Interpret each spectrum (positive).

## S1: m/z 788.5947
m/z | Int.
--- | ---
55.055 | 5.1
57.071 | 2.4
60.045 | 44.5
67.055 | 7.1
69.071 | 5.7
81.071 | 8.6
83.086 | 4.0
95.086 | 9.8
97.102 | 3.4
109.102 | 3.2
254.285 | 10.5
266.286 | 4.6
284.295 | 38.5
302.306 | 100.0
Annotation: Fragments with one fitting formula: 95.086 C7H11+, 81.071 C6H9+, 69.071 C5H9+, 67.055 C5H7+, 60.045 C2H6NO+. Observed at 1.5 min. CE 40.

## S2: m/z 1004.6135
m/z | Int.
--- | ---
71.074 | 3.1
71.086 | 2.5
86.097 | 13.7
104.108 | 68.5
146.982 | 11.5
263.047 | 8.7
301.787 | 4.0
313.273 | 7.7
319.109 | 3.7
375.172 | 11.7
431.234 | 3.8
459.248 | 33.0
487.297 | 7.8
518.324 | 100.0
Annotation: Fragments with one fitting formula: 104.108 C5H14NO+, 86.097 C5H12N+. Possible markers: 104.108 (choline). Observed at 1.5 min. CE 40.

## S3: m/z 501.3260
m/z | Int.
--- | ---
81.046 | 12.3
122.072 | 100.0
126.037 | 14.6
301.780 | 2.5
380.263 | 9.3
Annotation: Fragments with one fitting formula: 122.072 C6H8N3+, 81.046 C4H5N2+. Observed at 1.5 min. CE 40.

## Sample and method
Species: Homo sapiens; Rickettsia parkeri
Acquired on: Thermo Q Exactive HF hybrid Orbitrap
Sample metadata: time: 4 days; treatment: Rickettsia parkeri infection; material: A549 cells; strain: A549
Title: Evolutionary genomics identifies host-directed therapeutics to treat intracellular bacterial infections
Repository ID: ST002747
